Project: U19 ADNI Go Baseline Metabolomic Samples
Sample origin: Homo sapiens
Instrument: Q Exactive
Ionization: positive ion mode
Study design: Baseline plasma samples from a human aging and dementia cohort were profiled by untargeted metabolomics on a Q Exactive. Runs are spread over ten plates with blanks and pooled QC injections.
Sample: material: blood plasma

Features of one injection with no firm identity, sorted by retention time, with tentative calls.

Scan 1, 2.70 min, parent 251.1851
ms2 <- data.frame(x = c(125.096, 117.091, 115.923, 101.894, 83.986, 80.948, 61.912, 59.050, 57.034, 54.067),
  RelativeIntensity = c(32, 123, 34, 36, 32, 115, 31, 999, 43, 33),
  ann = c(NA, "C6H13O2+ (C6H14O3 lost)", NA, NA, NA, NA, NA, "C3H7O+ (C9H20O4 lost)", "C3H5O+ (C9H22O4 lost)", NA))
Annotation: Tentatively Tetrapropylene glycol, CC(O)COC(C)COC(C)COC(C)CO (C12H26O5, [M+H]+). Likely class: Organooxygen compounds.
Structure candidates for C12H26O5 [M+H]+, most likely first: Tetrapropylene glycol, CC(O)COC(C)COC(C)COC(C)CO 0.50 | CC(O)COC(C)COCC(C)OCC(C)O 0.06 | 1-[2-[2-(2-hydroxypropoxy)propoxy]propoxy]propan-2-ol, CC(O)COCC(C)OCC(C)OCC(C)O 0.05 | CC(O)COCC(C)OC(C)COCC(C)O 0.05 | 3-[3-[3-(3-hydroxypropoxy)propoxy]propoxy]propan-1-ol, OCCCOCCCOCCCOCCCO 0.05 | other 0.29

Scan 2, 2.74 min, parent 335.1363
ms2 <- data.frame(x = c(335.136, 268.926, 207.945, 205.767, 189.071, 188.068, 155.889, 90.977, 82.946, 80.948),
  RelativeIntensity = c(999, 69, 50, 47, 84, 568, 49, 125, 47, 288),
  ann = c("C18H20N2NaO3+ precursor", NA, NA, NA, NA, "C9H11NNaO2+ (C9H9NO lost)", NA, NA, NA, NA))
Annotation: Likely Phe-Phe, NC(Cc1ccccc1)C(=O)NC(Cc1ccccc1)C(=O)O or a close isomer (C18H20N2O3, [M+Na]+). This scan alone may not settle the call.
Structure candidates for C18H20N2O3 [M+Na]+, most likely first: Phe-Phe, NC(Cc1ccccc1)C(=O)NC(Cc1ccccc1)C(=O)O 0.77 | other 0.23

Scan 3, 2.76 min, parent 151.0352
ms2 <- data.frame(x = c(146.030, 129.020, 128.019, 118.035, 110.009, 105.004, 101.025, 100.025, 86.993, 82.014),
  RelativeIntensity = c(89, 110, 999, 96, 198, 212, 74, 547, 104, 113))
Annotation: Likely magnesium adduct ion: MgC5H7N2O2+.

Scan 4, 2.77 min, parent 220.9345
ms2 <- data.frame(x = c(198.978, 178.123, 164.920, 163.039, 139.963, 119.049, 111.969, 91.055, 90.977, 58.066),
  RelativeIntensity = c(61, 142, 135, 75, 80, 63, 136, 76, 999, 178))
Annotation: Reads as inorganic or metal-containing ion.

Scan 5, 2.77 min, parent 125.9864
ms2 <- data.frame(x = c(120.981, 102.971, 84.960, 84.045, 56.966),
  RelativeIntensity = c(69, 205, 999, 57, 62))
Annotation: Likely calcium adduct ion: CaC3H4NO2+.

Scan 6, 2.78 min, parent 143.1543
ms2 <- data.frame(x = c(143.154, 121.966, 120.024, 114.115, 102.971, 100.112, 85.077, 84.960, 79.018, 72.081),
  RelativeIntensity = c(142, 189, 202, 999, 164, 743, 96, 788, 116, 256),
  ann = c("C8H19N2+ precursor", NA, NA, NA, NA, "C6H14N+ (C2H5N lost)", "C4H9N2+ (C4H10 lost)", NA, NA, "C4H10N+ (C4H9N lost)"))
Annotation: C8H19N2+; most likely C8H18N2 as [M+H]+. No structure assigned.

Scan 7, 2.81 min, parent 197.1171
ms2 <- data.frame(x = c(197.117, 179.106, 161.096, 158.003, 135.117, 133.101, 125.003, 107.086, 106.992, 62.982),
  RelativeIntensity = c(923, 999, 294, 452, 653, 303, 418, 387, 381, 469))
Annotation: [M+H]+ of C11H16O3, probably Loliolide, CC1(C)CC(O)CC2(C)OC(=O)C=C12.

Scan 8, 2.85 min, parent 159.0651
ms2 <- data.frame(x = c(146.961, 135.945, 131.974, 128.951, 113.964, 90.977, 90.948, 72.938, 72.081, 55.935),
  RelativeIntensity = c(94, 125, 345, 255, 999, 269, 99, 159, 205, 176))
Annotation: The ion is C7H11O4+. Possibly formed in the source. Some main peaks are unassigned, so the spectrum may be mixed.

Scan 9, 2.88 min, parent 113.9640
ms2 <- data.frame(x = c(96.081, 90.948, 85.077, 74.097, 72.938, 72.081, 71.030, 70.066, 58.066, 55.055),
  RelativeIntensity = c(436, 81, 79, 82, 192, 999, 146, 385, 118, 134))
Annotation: Not annotated.

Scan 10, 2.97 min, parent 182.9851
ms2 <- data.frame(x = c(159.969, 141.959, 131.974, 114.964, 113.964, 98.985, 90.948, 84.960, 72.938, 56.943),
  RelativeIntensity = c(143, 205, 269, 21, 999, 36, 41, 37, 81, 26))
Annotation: Reads as inorganic or metal-containing ion.

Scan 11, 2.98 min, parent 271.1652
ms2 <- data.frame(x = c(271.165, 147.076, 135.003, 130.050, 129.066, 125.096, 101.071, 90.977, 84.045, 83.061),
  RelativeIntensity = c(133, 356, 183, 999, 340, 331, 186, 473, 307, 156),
  ann = c("C13H23N2O4+ precursor", "C5H11N2O3+ (C8H12O lost)", NA, "C5H8NO3+ (C8H15NO lost)", "C5H9N2O2+ (C8H14O2 lost)", "C8H13O+ (C5H10N2O3 lost)", "C4H9N2O+ (C9H14O3 lost)", NA, "C4H6NO+ (C9H17NO3 lost)", "C4H7N2+ (C9H16O4 lost)"))
Annotation: Likely the lipid FA 8:1 amide of glutamine (C13H22N2O4, [M+H]+).

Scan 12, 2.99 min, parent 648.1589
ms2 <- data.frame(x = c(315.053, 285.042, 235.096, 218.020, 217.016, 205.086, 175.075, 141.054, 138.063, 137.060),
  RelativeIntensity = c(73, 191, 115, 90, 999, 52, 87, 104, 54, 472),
  ann = c(NA, NA, "C13H15O4+", NA, "C8H9O5S+", "C12H13O3+", "C11H11O2+", "C7H9O3+", NA, "C8H9O2+"))
Annotation: C26H34NO16S+; most likely C26H30O16S as [M+NH4]+. No structure assigned.

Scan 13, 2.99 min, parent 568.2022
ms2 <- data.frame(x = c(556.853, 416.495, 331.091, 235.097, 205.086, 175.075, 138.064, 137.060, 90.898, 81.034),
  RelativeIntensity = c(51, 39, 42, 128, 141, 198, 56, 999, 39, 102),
  ann = c(NA, NA, NA, "C13H15O4+", "C12H13O3+", "C11H11O2+", NA, "C8H9O2+", NA, "C5H5O+"))
Annotation: C26H34NO13+; most likely C26H30O13 as [M+NH4]+. No structure assigned.

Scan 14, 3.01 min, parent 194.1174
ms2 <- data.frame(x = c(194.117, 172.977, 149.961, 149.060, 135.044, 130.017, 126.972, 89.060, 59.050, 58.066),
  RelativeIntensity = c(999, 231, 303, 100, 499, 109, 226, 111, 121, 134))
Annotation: The ion is C11H16NO2+. This scan alone may not settle the call.

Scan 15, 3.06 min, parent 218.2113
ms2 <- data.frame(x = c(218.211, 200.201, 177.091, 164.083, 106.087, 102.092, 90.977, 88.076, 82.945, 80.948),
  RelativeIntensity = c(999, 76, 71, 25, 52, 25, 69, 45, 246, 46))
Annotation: The ion is C12H28NO2+.

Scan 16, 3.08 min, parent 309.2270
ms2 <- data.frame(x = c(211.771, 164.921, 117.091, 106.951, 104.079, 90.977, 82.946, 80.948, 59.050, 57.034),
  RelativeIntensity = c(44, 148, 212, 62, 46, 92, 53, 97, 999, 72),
  ann = c(NA, NA, "C6H13O2+ (C9H20O4 lost)", NA, NA, NA, NA, NA, "C3H7O+", "C3H5O+"))
Annotation: Tentatively PPG (5), CC(O)COC(C)COC(C)COC(C)COC(C)CO (C15H32O6, [M+H]+). Likely class: Organooxygen compounds. This scan alone may not settle the call.
Structure candidates for C15H32O6 [M+H]+, most likely first: PPG (5), CC(O)COC(C)COC(C)COC(C)COC(C)CO 0.53 | CC(O)COC(C)COCC(C)OCC(C)OCC(C)O 0.06 | other 0.41

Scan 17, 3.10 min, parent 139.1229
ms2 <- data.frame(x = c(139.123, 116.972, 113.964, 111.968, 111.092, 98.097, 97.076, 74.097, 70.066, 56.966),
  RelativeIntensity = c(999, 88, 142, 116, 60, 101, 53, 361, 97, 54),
  ann = c("C8H15N2+ precursor", NA, NA, NA, "C6H11N2+ (C2H4 lost)", "C6H12N+ (C2H3N lost)", "C5H9N2+ (C3H6 lost)", "C4H12N+ (C4H3N lost)", "C4H8N+ (C4H7N lost)", NA))
Annotation: Ion formula probably C8H15N2+. This spectrum alone may not be enough to confirm it.

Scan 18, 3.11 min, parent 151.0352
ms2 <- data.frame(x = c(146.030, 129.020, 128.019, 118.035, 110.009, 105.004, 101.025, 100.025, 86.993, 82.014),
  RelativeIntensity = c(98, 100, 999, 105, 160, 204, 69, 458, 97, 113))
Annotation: Likely magnesium adduct ion: MgC5H7N2O2+.

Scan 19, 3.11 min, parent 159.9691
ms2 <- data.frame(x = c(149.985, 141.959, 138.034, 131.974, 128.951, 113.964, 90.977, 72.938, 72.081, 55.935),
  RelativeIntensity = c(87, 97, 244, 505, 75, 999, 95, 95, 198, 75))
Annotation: Reads as inorganic or metal-containing ion.

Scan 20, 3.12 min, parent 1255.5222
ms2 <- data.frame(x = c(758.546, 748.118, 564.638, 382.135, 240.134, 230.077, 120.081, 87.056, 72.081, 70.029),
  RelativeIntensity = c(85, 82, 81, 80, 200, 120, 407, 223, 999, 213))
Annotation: Small ions: 120.081 C8H10N+, 87.056 C3H7N2O+. Commonly read as 120.081 (phenylalanine immonium), though other structures fit.

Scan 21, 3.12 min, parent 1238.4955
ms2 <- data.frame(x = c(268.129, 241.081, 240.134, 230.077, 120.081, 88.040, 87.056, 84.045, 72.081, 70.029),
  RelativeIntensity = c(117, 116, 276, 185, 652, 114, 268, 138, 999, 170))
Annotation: Small ions: 120.081 C8H10N+, 88.040 C3H6NO2+, 87.056 C3H7N2O+, 84.045 C4H6NO+, 72.081 C4H10N+. Commonly read as 120.081 (phenylalanine immonium), though other structures fit.

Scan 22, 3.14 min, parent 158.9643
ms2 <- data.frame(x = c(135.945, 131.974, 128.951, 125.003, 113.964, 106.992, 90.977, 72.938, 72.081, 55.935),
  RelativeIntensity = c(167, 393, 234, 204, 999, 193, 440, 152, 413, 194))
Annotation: Reads as inorganic or metal-containing ion.

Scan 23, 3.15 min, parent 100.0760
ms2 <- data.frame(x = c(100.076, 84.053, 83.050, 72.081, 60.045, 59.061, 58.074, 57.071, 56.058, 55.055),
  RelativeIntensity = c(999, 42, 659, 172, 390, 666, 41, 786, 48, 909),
  ann = c("C5H10NO+ precursor", NA, "C5H7O+ (NH3 lost)", "C4H10N+ (CO lost)", "C2H6NO+ (C3H4 lost)", NA, NA, "C4H9+ (HNCO lost)", NA, "C4H7+ (CH3NO lost)"))
Annotation: C5H10NO+; most likely C5H9NO as [M+H]+. No structure assigned.
Structure candidates for C5H9NO [M+H]+, most likely first: 2-methylbut-2-enamide, CC=C(C)C(N)=O 0.18 | other 0.82

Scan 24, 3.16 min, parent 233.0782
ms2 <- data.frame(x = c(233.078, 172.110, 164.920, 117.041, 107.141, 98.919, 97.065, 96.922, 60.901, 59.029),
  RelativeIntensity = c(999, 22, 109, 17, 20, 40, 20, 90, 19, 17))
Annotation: Reads as inorganic or metal-containing ion.

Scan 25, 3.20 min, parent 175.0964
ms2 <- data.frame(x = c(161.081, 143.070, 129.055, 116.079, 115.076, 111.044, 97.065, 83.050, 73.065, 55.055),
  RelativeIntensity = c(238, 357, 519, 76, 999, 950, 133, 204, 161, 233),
  ann = c("C7H13O4+ (CH2 lost)", "C7H11O3+ (CH4O lost)", "C6H9O3+ (C2H6O lost)", NA, "C6H11O2+ from *CCCCC(=O)OC", "C6H7O2+ (C2H8O2 lost)", "C6H9O+ (C2H6O3 lost)", "C5H7O+ (C3H8O3 lost)", "C4H9O+ (C4H6O3 lost)", "C4H7+ (C4H8O4 lost)"))
Annotation: [M+H]+ of C8H14O4, probably Dimethyl adipate, COC(=O)CCCCC(=O)OC. Likely class: Fatty Acyls.
Structure candidates for C8H14O4 [M+H]+, most likely first: Dimethyl adipate, COC(=O)CCCCC(=O)OC 0.77 | other 0.23

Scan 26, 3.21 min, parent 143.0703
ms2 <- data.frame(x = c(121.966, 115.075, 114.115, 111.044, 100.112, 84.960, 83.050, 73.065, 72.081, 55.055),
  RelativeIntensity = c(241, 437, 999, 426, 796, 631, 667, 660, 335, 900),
  ann = c(NA, "C6H11O2+ (CO lost)", NA, "C6H7O2+ (CH4O lost)", NA, NA, "C5H7O+ (C2H4O2 lost)", "C4H9O+ (C3H2O2 lost)", NA, "C4H7+ (C3H4O3 lost)"))
Annotation: The ion is C7H11O3+. Possibly formed in the source.

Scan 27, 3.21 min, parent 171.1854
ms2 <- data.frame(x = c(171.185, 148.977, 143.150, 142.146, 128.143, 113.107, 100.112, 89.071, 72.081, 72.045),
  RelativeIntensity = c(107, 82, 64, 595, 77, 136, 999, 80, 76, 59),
  ann = c("C10H23N2+ precursor", NA, NA, NA, "C8H18N+ (C2H5N lost)", "C6H13N2+ (C4H10 lost)", "C6H14N+ (C4H9N lost)", NA, "C4H10N+ (C6H13N lost)", NA))
Annotation: C10H23N2+; most likely C10H22N2 as [M+H]+. No structure assigned.
Structure candidates for C10H22N2 [M+H]+, most likely first: N,N,N',N'-tetraethylethene-1,2-diamine, CCN(C=CN(CC)CC)CC 0.17 | other 0.83

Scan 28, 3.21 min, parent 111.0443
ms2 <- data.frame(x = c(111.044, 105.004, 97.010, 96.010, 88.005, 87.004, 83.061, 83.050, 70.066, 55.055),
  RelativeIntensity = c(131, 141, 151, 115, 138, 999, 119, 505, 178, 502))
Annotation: Neutral losses: CO to 83.050. Small ions: 83.050 C5H7O+.

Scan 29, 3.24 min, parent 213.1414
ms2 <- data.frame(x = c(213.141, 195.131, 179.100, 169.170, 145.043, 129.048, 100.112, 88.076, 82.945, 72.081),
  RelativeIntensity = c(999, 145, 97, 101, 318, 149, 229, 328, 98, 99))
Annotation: Neutral losses: H2O to 195.131. Small ions: 100.112 C6H14N+.

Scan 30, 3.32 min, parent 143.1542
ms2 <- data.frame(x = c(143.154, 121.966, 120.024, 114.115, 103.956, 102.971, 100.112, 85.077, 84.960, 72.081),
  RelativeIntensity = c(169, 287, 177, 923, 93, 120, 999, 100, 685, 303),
  ann = c("C8H19N2+ precursor", NA, NA, NA, NA, NA, "C6H14N+ (C2H5N lost)", "C4H9N2+ (C4H10 lost)", NA, "C4H10N+ (C4H9N lost)"))
Annotation: C8H19N2+; most likely C8H18N2 as [M+H]+. No structure assigned.

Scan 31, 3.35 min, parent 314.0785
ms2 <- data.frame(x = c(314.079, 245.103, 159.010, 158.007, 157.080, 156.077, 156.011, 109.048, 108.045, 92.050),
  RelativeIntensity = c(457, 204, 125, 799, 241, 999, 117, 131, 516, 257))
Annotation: Small ions: 156.077 C6H10N3O2+, 108.045 C6H6NO+, 92.050 C6H6N+.

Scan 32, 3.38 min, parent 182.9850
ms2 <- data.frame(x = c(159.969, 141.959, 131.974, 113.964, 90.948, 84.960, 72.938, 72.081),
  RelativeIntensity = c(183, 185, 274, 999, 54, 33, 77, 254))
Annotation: Reads as inorganic or metal-containing ion.

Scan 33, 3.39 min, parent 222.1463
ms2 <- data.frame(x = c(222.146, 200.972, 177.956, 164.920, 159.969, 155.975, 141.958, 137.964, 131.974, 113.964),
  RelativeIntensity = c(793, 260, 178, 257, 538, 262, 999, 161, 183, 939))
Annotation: The ion is C11H21NNaO2+. This ion alone may not settle the call. Some main peaks are unassigned, so the spectrum may be mixed.

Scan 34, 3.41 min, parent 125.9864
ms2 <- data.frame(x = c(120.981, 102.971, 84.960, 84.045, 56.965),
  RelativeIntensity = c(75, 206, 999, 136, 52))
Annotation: Likely calcium adduct ion: CaC3H4NO2+.
